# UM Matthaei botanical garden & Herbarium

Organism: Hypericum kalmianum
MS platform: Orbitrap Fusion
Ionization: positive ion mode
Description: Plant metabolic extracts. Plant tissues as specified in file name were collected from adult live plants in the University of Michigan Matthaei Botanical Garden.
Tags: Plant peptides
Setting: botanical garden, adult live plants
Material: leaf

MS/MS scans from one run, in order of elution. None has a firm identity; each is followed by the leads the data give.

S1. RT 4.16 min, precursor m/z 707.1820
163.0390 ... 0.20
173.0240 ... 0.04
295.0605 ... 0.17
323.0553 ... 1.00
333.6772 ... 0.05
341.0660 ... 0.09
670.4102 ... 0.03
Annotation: Tentatively O=C(C=Cc1cc(O)c2c(c1)C(C(=O)OC1CC(O)(C(=O)O)CC(O)C1O)C(c1ccc(O)c(O)c1)O2)OC1CC(O)(C(=O)O)CC(O)C1O or a related isomer (C32H34O18, [M+H]+). Estimated probability 0.52.
Chance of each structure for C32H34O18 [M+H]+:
  O=C(C=Cc1ccc(O)c2c1C(C(=O)OC1CC(O)(C(=O)O)CC(O)C1O)C(c1ccc(O)c(O)c1)O2)OC1CC(O)(C(=O)O)CC(O)C1O 0.08
  O=C(C=Cc1cc(O)c2c(c1)C(c1ccc(O)c(O)c1)C(C(=O)OC1CC(O)(C(=O)O)CC(O)C1O)O2)OC1CC(O)(C(=O)O)CC(O)C1O 0.05
  O=C(C=Cc1cc(O)c2c(c1)C(C(=O)OC1CC(O)(C(=O)O)CC(O)C1O)C(c1ccc(O)c(O)c1)O2)OC1CC(O)(C(=O)O)CC(O)C1O 0.04
  something else 0.83
Assigned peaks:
  163.0390 C9H7O3+
  295.0605 C17H11O5+
  323.0553 C18H11O6+
  341.0660 C18H13O7+

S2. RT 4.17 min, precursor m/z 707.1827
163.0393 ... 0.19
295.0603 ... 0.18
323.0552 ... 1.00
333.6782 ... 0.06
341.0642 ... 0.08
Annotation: Tentatively O=C(C=Cc1cc(O)c2c(c1)C(C(=O)OC1CC(O)(C(=O)O)CC(O)C1O)C(c1ccc(O)c(O)c1)O2)OC1CC(O)(C(=O)O)CC(O)C1O or a related isomer (C32H34O18, [M+H]+). Estimated probability 0.52.
Chance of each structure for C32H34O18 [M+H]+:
  O=C(C=Cc1ccc(O)c2c1C(C(=O)OC1CC(O)(C(=O)O)CC(O)C1O)C(c1ccc(O)c(O)c1)O2)OC1CC(O)(C(=O)O)CC(O)C1O 0.08
  O=C(C=Cc1cc(O)c2c(c1)C(c1ccc(O)c(O)c1)C(C(=O)OC1CC(O)(C(=O)O)CC(O)C1O)O2)OC1CC(O)(C(=O)O)CC(O)C1O 0.05
  O=C(C=Cc1cc(O)c2c(c1)C(C(=O)OC1CC(O)(C(=O)O)CC(O)C1O)C(c1ccc(O)c(O)c1)O2)OC1CC(O)(C(=O)O)CC(O)C1O 0.04
  something else 0.83
Assigned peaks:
  163.0393 C9H7O3+
  295.0603 C17H11O5+
  323.0552 C18H11O6+
  341.0642 C18H13O7+

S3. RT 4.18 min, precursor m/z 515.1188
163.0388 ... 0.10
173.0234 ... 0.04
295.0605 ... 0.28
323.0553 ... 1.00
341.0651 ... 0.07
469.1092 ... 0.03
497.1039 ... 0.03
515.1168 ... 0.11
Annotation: Ion C25H23O12+, likely [M+H]+ of C25H22O12; structure open. Estimated probability 0.80.
Assigned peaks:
  163.0388 C9H7O3+
  295.0605 C17H11O5+
  323.0553 C18H11O6+
  341.0651 C18H13O7+
  515.1168 C25H23O12+ precursor

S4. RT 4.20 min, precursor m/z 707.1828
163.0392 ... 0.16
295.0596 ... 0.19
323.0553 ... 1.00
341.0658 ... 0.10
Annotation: Best ion formula, uncertain: C32H35O18+. Estimated probability 0.80.
Assigned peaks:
  163.0392 C9H7O3+
  295.0596 C17H11O5+
  323.0553 C18H11O6+
  341.0658 C18H13O7+

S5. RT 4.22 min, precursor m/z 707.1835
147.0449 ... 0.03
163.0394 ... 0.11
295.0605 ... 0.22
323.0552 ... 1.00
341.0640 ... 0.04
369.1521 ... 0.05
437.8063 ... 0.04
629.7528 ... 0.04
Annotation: Ion C32H35O18+, likely [M+H]+ of C32H34O18; structure open. Estimated probability 0.76.
Chance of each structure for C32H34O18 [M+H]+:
  O=C(C=Cc1cc(O)c2c(c1)C(C(=O)OC1CC(O)(C(=O)O)CC(O)C1O)C(c1ccc(O)c(O)c1)O2)OC1CC(O)(C(=O)O)CC(O)C1O 0.09
  O=C(OC1CC(O)(C(=O)O)CC(O)C1O)C1=Cc2cc(O)c(O)cc2C(c2ccc(O)c(O)c2)C1C(=O)OC1CC(O)(C(=O)O)CC(O)C1O 0.09
  O=C(C=Cc1cc(O)c(O)c(-c2cc(C=CC(=O)OC3CC(O)(C(=O)O)CC(O)C3O)cc(O)c2O)c1)OC1CC(O)(C(=O)O)CC(O)C1O 0.09
  O=C(C=Cc1ccc(O)c2c1C(C(=O)OC1CC(O)(C(=O)O)CC(O)C1O)C(c1ccc(O)c(O)c1)O2)OC1CC(O)(C(=O)O)CC(O)C1O 0.07
  O=C(C=Cc1cc(O)c(O)cc1-c1cc(O)c(O)cc1C=CC(=O)OC1CC(O)(C(=O)O)CC(O)C1O)OC1CC(O)(C(=O)O)CC(O)C1O 0.07
  something else 0.59
Assigned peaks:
  163.0394 C9H7O3+
  295.0605 C17H11O5+
  323.0552 C18H11O6+

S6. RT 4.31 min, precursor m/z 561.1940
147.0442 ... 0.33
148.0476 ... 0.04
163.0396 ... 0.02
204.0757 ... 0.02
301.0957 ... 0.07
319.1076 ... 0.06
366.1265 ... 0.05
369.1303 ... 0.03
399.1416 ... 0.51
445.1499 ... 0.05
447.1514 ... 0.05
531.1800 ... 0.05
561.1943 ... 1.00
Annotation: Best ion formula, uncertain: C26H34NaO12+. This scan alone may not settle the call. Estimated probability 0.89.
Assigned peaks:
  147.0442 C9H7O2+
  369.1303 C19H22NaO6+
  399.1416 C20H24NaO7+
  445.1499 C23H25O9+
  447.1514 C19H27O12+
  561.1943 C26H34NaO12+ precursor

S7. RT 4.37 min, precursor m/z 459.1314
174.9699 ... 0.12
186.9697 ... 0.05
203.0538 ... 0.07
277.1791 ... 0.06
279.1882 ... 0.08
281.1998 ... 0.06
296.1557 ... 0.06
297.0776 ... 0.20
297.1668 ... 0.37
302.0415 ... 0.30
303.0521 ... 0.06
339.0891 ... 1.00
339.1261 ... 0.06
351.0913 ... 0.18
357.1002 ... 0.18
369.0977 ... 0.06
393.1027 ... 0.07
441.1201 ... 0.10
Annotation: Composition C23H23O10+; not identified further. This scan alone may not settle the call.

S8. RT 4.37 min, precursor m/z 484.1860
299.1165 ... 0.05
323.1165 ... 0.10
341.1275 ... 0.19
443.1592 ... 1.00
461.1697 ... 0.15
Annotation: Tentative formulas, best first: C19H36NO9P2+ (score 0.17, explains 76%).

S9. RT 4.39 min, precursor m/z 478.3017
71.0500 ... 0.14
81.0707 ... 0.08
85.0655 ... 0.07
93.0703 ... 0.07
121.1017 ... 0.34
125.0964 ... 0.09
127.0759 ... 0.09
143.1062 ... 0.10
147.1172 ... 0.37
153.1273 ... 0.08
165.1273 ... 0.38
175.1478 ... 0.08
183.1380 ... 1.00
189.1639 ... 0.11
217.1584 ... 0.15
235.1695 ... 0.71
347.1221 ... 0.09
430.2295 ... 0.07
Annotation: Best ion formula, uncertain: C23H44NO9+. Estimated probability 0.51.
Assigned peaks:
  71.0500 C4H7O+
  81.0707 C6H9+
  85.0655 C5H9O+
  93.0703 C7H9+
  121.1017 C9H13+
  125.0964 C8H13O+
  127.0759 C7H11O2+
  143.1062 C8H15O2+
  147.1172 C11H15+
  153.1273 C10H17O+
  165.1273 C11H17O+
  175.1478 C13H19+
  183.1380 C11H19O2+
  189.1639 C14H21+
  217.1584 C15H21O+
  235.1695 C15H23O2+

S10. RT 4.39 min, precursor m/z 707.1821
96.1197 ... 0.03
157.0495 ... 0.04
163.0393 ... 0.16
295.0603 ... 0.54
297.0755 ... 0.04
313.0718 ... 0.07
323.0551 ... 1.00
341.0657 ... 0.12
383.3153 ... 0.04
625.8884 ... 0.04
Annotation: Ion C32H35O18+, likely [M+H]+ of C32H34O18; structure open. Estimated probability 0.75.
Chance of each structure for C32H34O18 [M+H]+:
  O=C(C=Cc1cc(O)c2c(c1)C(C(=O)OC1CC(O)(C(=O)O)CC(O)C1O)C(c1ccc(O)c(O)c1)O2)OC1CC(O)(C(=O)O)CC(O)C1O 0.09
  O=C(OC1CC(O)(C(=O)O)CC(O)C1O)C1=Cc2cc(O)c(O)cc2C(c2ccc(O)c(O)c2)C1C(=O)OC1CC(O)(C(=O)O)CC(O)C1O 0.09
  O=C(C=Cc1cc(O)c(O)c(-c2cc(C=CC(=O)OC3CC(O)(C(=O)O)CC(O)C3O)cc(O)c2O)c1)OC1CC(O)(C(=O)O)CC(O)C1O 0.09
  O=C(C=Cc1ccc(O)c2c1C(C(=O)OC1CC(O)(C(=O)O)CC(O)C1O)C(c1ccc(O)c(O)c1)O2)OC1CC(O)(C(=O)O)CC(O)C1O 0.07
  O=C(C=Cc1cc(O)c(O)cc1-c1cc(O)c(O)cc1C=CC(=O)OC1CC(O)(C(=O)O)CC(O)C1O)OC1CC(O)(C(=O)O)CC(O)C1O 0.07
  something else 0.59
Assigned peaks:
  157.0495 C7H9O4+
  163.0393 C9H7O3+
  295.0603 C17H11O5+
  297.0755 C17H13O5+
  313.0718 C17H13O6+
  323.0551 C18H11O6+
  341.0657 C18H13O7+

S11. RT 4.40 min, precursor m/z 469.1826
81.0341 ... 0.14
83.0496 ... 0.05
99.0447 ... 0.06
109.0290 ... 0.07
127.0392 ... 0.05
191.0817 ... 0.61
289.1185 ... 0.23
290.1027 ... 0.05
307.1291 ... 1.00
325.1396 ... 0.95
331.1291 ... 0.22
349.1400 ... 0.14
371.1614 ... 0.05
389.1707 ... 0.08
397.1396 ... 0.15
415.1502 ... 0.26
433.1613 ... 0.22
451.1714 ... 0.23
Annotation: Best ion formula, uncertain: C21H29N2O10+. Estimated probability 0.85.
Assigned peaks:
  81.0341 C5H5O+
  83.0496 C5H7O+
  99.0447 C5H7O2+
  109.0290 C6H5O2+
  127.0392 C6H7O3+
  191.0817 C10H11N2O2+
  289.1185 C15H17N2O4+
  290.1027 C15H16NO5+
  307.1291 C15H19N2O5+
  325.1396 C15H21N2O6+
  331.1291 C17H19N2O5+
  349.1400 C17H21N2O6+
  371.1614 C20H23N2O5+ (CH6O5 lost)
  389.1707 C20H25N2O6+ (CH4O4 lost)
  397.1396 C21H21N2O6+ (H8O4 lost)
  415.1502 C21H23N2O7+ (3 H2O lost)
  433.1613 C21H25N2O8+ (2 H2O lost)
  451.1714 C21H27N2O9+ (H2O lost)

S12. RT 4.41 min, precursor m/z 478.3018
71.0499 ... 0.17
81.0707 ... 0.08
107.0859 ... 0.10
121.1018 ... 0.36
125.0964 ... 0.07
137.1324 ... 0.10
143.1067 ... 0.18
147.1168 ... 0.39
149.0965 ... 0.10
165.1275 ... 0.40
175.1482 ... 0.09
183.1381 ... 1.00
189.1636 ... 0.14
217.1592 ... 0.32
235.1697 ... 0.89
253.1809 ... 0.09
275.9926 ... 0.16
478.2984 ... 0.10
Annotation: Best ion formula, uncertain: C23H44NO9+. Estimated probability 0.51.
Assigned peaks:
  71.0499 C4H7O+
  81.0707 C6H9+
  107.0859 C8H11+
  121.1018 C9H13+
  125.0964 C8H13O+
  137.1324 C10H17+
  143.1067 C8H15O2+
  147.1168 C11H15+
  149.0965 C10H13O+
  165.1275 C11H17O+
  175.1482 C13H19+
  183.1381 C11H19O2+
  189.1636 C14H21+
  217.1592 C15H21O+
  235.1697 C15H23O2+
  253.1809 C15H25O3+
  478.2984 C23H44NO9+ precursor

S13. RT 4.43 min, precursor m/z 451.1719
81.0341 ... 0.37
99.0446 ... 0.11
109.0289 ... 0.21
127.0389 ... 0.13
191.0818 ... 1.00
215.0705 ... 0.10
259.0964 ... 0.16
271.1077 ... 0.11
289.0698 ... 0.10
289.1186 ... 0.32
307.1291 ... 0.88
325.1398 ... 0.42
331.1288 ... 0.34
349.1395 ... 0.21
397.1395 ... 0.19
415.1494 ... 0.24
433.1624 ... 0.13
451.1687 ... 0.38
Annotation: Losses from the precursor: H2O to 433.1624, 3 H2O to 397.1395, C6H10O5 to 289.1186, C6H12O6 to 271.1077. Tentative formulas, best first: C21H27N2O9+ (score 0.59, explains 100%). The first would be C21H26N2O9 as [M+H]+. If C21H27N2O9+: main product ions: 433.1624 C21H25N2O8+, 415.1494 C21H23N2O7+, 397.1395 C21H21N2O6+, 349.1395 C17H21N2O6+, 331.1288 C17H19N2O5+, 325.1398 C15H21N2O6+, 307.1291 C15H19N2O5+, 289.1186 C15H17N2O4+, 289.0698 C15H13O6+, 271.1077 C15H15N2O3+, 259.0964 C15H15O4+, 215.0705 C13H11O3+, 191.0818 C10H11N2O2+, 127.0389 C6H7O3+, 109.0289 C6H5O2+, 99.0446 C5H7O2+, 81.0341 C5H5O+.

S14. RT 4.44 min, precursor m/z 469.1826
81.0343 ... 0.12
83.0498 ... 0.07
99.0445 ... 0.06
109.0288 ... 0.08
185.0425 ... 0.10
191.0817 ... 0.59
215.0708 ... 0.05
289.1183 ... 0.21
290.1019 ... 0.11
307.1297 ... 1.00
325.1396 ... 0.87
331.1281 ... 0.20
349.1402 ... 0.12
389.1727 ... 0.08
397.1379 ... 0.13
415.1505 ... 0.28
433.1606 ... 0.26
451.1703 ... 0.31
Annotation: Best ion formula, uncertain: C21H29N2O10+. Estimated probability 0.85.
Assigned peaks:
  81.0343 C5H5O+
  83.0498 C5H7O+
  99.0445 C5H7O2+
  109.0288 C6H5O2+
  191.0817 C10H11N2O2+
  215.0708 C13H11O3+
  289.1183 C15H17N2O4+
  290.1019 C15H16NO5+
  307.1297 C15H19N2O5+
  325.1396 C15H21N2O6+
  331.1281 C17H19N2O5+
  349.1402 C17H21N2O6+
  389.1727 C20H25N2O6+ (CH4O4 lost)
  415.1505 C21H23N2O7+ (3 H2O lost)
  433.1606 C21H25N2O8+ (2 H2O lost)
  451.1703 C21H27N2O9+ (H2O lost)

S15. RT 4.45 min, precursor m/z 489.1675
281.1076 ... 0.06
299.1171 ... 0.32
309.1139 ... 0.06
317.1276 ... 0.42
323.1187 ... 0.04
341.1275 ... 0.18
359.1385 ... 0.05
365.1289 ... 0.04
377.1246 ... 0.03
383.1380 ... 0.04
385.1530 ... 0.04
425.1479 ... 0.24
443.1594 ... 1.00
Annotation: Tentative formulas, best first: C27H25N2O7+ (score 0.24, explains 87%).

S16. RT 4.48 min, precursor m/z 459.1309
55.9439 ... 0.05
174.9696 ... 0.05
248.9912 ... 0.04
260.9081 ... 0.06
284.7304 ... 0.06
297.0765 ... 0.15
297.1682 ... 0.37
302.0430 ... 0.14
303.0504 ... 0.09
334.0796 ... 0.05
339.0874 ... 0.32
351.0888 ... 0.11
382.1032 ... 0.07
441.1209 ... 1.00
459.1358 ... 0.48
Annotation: Best ion formula, uncertain: C23H23O10+. This scan alone may not settle the call.

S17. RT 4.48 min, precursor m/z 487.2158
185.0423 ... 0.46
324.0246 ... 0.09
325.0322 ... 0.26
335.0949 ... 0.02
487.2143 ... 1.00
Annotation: Best ion formula, uncertain: C21H36NaO11+. This scan alone may not settle the call. Estimated probability 0.89.
Chance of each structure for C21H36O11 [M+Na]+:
  C=CC(C)(CCC=C(C)CO)OC1OC(COC2OCC(O)C(O)C2O)C(O)C(O)C1O 0.11
  C=CC(C)(CCC=C(C)CO)OC1OC(COC2OCC(O)(CO)C2O)C(O)C(O)C1O 0.03
  something else 0.86
Assigned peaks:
  185.0423 C6H10NaO5+
  487.2143 C21H36NaO11+ precursor

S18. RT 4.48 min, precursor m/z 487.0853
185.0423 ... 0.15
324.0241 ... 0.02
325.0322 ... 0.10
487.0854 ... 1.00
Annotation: Tentatively Hyperoside, O=c1c(OC2OC(CO)C(O)C(O)C2O)c(-c2ccc(O)c(O)c2)oc2cc(O)cc(O)c12 or a related isomer (C21H20O12, [M+Na]+). Class: Flavonoids. Estimated probability 0.65.
Chance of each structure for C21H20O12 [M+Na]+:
  Hyperoside, O=c1c(OC2OC(CO)C(O)C(O)C2O)c(-c2ccc(O)c(O)c2)oc2cc(O)cc(O)c12 0.65
  Isoquercitroside, O=c1c(OC2OC(C(O)CO)C(O)C2O)c(-c2ccc(O)c(O)c2)oc2cc(O)cc(O)c12 0.08
  something else 0.27
Assigned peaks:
  185.0423 C6H10NaO5+
  324.0241 C15H9NaO7+•
  325.0322 C15H10NaO7+
  487.0854 C21H20NaO12+ precursor

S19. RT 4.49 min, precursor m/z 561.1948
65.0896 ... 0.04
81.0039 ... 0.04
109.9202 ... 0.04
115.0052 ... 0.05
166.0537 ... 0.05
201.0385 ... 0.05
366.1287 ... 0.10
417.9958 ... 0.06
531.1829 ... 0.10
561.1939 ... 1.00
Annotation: Best ion formula, uncertain: C26H34NaO12+.

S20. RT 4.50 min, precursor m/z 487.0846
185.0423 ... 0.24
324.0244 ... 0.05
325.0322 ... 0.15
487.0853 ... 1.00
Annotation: Tentatively Hyperoside, O=c1c(OC2OC(CO)C(O)C(O)C2O)c(-c2ccc(O)c(O)c2)oc2cc(O)cc(O)c12 or a related isomer (C21H20O12, [M+Na]+). Class: Flavonoids. Estimated probability 0.65.
Chance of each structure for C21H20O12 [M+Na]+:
  Hyperoside, O=c1c(OC2OC(CO)C(O)C(O)C2O)c(-c2ccc(O)c(O)c2)oc2cc(O)cc(O)c12 0.65
  Isoquercitroside, O=c1c(OC2OC(C(O)CO)C(O)C2O)c(-c2ccc(O)c(O)c2)oc2cc(O)cc(O)c12 0.08
  something else 0.27
Assigned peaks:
  185.0423 C6H10NaO5+
  324.0244 C15H9NaO7+•
  325.0322 C15H10NaO7+
  487.0853 C21H20NaO12+ precursor

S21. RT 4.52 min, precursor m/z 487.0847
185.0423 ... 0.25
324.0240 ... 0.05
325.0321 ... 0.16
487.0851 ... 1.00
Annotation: Tentatively Hyperoside, O=c1c(OC2OC(CO)C(O)C(O)C2O)c(-c2ccc(O)c(O)c2)oc2cc(O)cc(O)c12 or a related isomer (C21H20O12, [M+Na]+). Class: Flavonoids. Estimated probability 0.65.
Chance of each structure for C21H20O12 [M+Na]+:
  Hyperoside, O=c1c(OC2OC(CO)C(O)C(O)C2O)c(-c2ccc(O)c(O)c2)oc2cc(O)cc(O)c12 0.65
  Isoquercitroside, O=c1c(OC2OC(C(O)CO)C(O)C2O)c(-c2ccc(O)c(O)c2)oc2cc(O)cc(O)c12 0.08
  something else 0.27
Assigned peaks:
  185.0423 C6H10NaO5+
  324.0240 C15H9NaO7+•
  325.0321 C15H10NaO7+
  487.0851 C21H20NaO12+ precursor

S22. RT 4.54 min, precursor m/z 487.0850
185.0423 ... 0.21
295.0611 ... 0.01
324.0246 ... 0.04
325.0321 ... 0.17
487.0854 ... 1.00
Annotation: Tentatively Hyperoside, O=c1c(OC2OC(CO)C(O)C(O)C2O)c(-c2ccc(O)c(O)c2)oc2cc(O)cc(O)c12 or a related isomer (C21H20O12, [M+Na]+). Class: Flavonoids. Estimated probability 0.65.
Chance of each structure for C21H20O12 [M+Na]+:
  Hyperoside, O=c1c(OC2OC(CO)C(O)C(O)C2O)c(-c2ccc(O)c(O)c2)oc2cc(O)cc(O)c12 0.65
  Isoquercitroside, O=c1c(OC2OC(C(O)CO)C(O)C2O)c(-c2ccc(O)c(O)c2)oc2cc(O)cc(O)c12 0.08
  something else 0.27
Assigned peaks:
  185.0423 C6H10NaO5+
  324.0246 C15H9NaO7+•
  325.0321 C15H10NaO7+
  487.0854 C21H20NaO12+ precursor

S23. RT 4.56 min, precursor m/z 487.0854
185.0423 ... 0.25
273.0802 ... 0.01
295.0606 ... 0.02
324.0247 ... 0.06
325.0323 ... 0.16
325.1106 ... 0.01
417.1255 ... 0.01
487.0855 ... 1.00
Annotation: Tentatively Hyperoside, O=c1c(OC2OC(CO)C(O)C(O)C2O)c(-c2ccc(O)c(O)c2)oc2cc(O)cc(O)c12 or a related isomer (C21H20O12, [M+Na]+). Class: Flavonoids. Estimated probability 0.64.
Chance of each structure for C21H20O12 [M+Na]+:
  Hyperoside, O=c1c(OC2OC(CO)C(O)C(O)C2O)c(-c2ccc(O)c(O)c2)oc2cc(O)cc(O)c12 0.64
  Isoquercitroside, O=c1c(OC2OC(C(O)CO)C(O)C2O)c(-c2ccc(O)c(O)c2)oc2cc(O)cc(O)c12 0.08
  something else 0.28
Assigned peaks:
  185.0423 C6H10NaO5+
  295.0606 C17H11O5+
  324.0247 C15H9NaO7+•
  325.0323 C15H10NaO7+
  487.0855 C21H20NaO12+ precursor

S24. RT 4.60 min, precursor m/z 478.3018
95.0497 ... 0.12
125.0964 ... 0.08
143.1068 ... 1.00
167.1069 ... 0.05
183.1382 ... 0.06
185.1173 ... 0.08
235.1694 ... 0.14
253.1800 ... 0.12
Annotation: Ion C23H44NO9+, likely [M+NH4]+ of C23H40O9; structure open. This scan alone may not settle the call. Estimated probability 0.88.
Assigned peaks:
  95.0497 C6H7O+
  125.0964 C8H13O+
  143.1068 C8H15O2+
  167.1069 C10H15O2+
  183.1382 C11H19O2+
  185.1173 C10H17O3+
  235.1694 C15H23O2+
  253.1800 C15H25O3+

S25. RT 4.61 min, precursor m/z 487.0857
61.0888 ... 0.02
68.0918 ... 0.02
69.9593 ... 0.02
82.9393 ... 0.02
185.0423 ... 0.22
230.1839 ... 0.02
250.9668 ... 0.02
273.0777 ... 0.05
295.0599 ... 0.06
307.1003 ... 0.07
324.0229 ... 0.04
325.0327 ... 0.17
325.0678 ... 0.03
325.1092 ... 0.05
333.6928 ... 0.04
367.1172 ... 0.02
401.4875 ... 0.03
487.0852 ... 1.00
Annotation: Tentatively Isoquercitroside, O=c1c(OC2OC(C(O)CO)C(O)C2O)c(-c2ccc(O)c(O)c2)oc2cc(O)cc(O)c12 or a related isomer (C21H20O12, [M+Na]+). This scan alone may not settle the call. Estimated probability 0.57.
Chance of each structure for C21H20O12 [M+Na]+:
  Isoquercitroside, O=c1c(OC2OC(C(O)CO)C(O)C2O)c(-c2ccc(O)c(O)c2)oc2cc(O)cc(O)c12 0.40
  O=c1c(OC2OC(CO)C(O)C(O)C2O)c(-c2ccc(O)c(O)c2)oc2c(O)ccc(O)c12 0.04
  O=c1c(OC2OC(O)C(O)C(O)C2CO)c(-c2ccc(O)c(O)c2)oc2cc(O)cc(O)c12 0.03
  O=c1c(OC2OC(C(O)CO)C(O)C2O)c(-c2ccc(O)cc2)oc2c(O)c(O)cc(O)c12 0.03
  O=c1c(OC2OC(CO)C(O)C(O)C2O)c(-c2ccc(O)c(O)c2)oc2ccc(O)c(O)c12 0.03
  something else 0.47
Assigned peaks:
  185.0423 C6H10NaO5+
  295.0599 C17H11O5+
  324.0229 C15H9NaO7+•
  325.0327 C15H10NaO7+
  325.0678 C16H14NaO6+
  487.0852 C21H20NaO12+ precursor
